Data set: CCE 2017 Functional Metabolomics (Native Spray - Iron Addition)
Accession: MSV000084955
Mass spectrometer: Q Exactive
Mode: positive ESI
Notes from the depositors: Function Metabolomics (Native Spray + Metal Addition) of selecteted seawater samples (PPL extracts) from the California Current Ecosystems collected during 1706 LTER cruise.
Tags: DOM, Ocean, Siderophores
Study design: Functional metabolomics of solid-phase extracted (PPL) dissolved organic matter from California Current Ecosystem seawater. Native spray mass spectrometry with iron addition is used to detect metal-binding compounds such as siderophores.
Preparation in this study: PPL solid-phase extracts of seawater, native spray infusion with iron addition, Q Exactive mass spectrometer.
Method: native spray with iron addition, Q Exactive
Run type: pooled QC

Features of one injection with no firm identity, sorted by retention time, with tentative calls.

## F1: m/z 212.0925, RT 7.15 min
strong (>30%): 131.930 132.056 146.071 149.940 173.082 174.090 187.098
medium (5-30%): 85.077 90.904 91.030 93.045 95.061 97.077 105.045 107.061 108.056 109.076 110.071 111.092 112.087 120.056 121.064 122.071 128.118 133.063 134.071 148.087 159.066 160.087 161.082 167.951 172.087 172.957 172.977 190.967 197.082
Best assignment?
By mass alone: 173.082 C9H9N4+, 161.082 C8H9N4+, 160.087 C9H10N3+, 148.087 C8H10N3+, 134.071 C7H8N3+, 132.056 C7H6N3+, 122.071 C6H8N3+, 120.056 C6H6N3+, 110.071 C5H8N3+, 109.076 C6H9N2+, 108.056 C5H6N3+, 107.061 C6H7N2+, 105.045 C6H5N2+, 95.061 C5H7N2+, 93.045 C5H5N2+, 91.030 C5H3N2+. No formula scored well. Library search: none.

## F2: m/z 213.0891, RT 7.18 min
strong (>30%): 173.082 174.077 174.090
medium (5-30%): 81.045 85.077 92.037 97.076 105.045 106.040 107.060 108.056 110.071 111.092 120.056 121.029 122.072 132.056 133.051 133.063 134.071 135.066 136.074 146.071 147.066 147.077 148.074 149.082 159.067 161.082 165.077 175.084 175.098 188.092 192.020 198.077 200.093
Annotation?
By mass alone: 159.067 C8H7N4+, 149.082 C7H9N4+, 146.071 C8H8N3+, 135.066 C6H7N4+, 134.071 C7H8N3+, 133.051 C6H5N4+, 132.056 C7H6N3+, 122.072 C6H8N3+, 120.056 C6H6N3+, 110.071 C5H8N3+, 108.056 C5H6N3+, 107.060 C6H7N2+, 106.040 C5H4N3+, 105.045 C6H5N2+, 97.076 C5H9N2+, 85.077 C4H9N2+, 81.045 C4H5N2+. No formula scored well. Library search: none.

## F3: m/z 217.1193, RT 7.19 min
strong (>30%): 175.098 [C9H11N4+] 217.119 [C10H13N6+ (precursor)]
medium (5-30%): 85.051 110.072 [C5H8N3+] 111.079 133.076 [C8H9N2+] 134.071 [C7H8N3+] 135.066 [C6H7N4+] 136.074 [C6H8N4+•] 137.082 [C6H9N4+] 149.082 [C7H9N4+] 158.071 [C9H8N3+] 176.093 [C8H10N5+] 177.100 [C8H11N5+•] 190.108 [C9H12N5+] 200.092
weak (<5%): 81.045 [C4H5N2+] 83.061 [C4H7N2+] 93.045 [C5H5N2+] 95.061 [C5H7N2+] 107.061 [C6H7N2+] 108.056 [C5H6N3+] 109.076 [C6H9N2+] 122.071 [C6H8N3+] 123.067 [C5H7N4+] 124.087 [C6H10N3+] 135.078 136.087 [C7H10N3+] 148.087 [C8H10N3+] 151.098 [C7H11N4+] 159.066 [C8H7N4+] 161.082 [C8H9N4+] 163.098 [C8H11N4+] 173.082 [C9H9N4+] 174.077 [C8H8N5+] 176.105
What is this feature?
Tentative composition C10H13N6+. Confidence 0.78.

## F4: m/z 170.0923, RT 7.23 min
strong (>30%): 83.061 [C4H7N2+] 98.072 [C4H8N3+] 124.087 [C6H10N3+]
medium (5-30%): 84.045 [C4H6NO+] 85.077 [C4H9N2+] 87.056 [C3H7N2O+] 97.077 [C5H9N2+] 99.056 [C4H7N2O+] 99.092 [C5H11N2+] 100.087 [C4H10N3+] 110.072 [C5H8N3+] 111.056 [C5H7N2O+] 111.092 [C6H11N2+] 112.095 125.071 [C6H9N2O+] 128.082 [C5H10N3O+] 142.097 [C6H12N3O+] 170.092 [C7H12N3O2+ (precursor)]
weak (<5%): 84.081 85.040 86.097 101.071 [C4H9N2O+] 107.061 109.076 112.040 112.076 112.088 112.112 126.066 127.087 129.066 134.072 152.118 153.139
Annotation?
Tentative composition C7H12N3O2+. The call may need more than this one scan. Confidence 0.68.

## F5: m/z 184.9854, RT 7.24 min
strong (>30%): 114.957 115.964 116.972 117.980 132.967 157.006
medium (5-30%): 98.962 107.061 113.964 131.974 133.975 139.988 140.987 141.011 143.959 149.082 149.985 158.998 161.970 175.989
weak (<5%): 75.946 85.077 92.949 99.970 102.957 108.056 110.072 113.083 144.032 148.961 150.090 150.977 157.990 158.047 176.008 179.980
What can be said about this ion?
Likely inorganic or metal-containing ion. Confidence 0.80.

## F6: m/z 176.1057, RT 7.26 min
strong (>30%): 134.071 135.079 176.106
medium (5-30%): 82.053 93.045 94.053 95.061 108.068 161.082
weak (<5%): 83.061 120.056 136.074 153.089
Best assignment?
By mass alone: 161.082 C8H9N4+, 134.071 C7H8N3+. No formula scored well. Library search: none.

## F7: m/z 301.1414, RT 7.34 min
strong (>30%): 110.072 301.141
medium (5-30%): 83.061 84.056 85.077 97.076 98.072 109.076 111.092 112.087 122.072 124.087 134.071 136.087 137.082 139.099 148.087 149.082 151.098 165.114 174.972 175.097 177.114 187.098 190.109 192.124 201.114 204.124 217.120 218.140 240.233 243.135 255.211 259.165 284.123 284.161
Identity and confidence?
Tentative composition C16H22NaO4+. The call may need more than this one scan.

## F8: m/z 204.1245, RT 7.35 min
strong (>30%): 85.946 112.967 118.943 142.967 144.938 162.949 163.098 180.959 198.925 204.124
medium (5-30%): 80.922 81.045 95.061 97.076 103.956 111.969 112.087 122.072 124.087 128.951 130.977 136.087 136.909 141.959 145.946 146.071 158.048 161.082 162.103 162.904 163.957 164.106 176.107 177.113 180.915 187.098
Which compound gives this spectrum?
The ion is C10H14N5+. Another ion of the same compound would help confirm this. Much of the strong signal is not assigned to this ion.
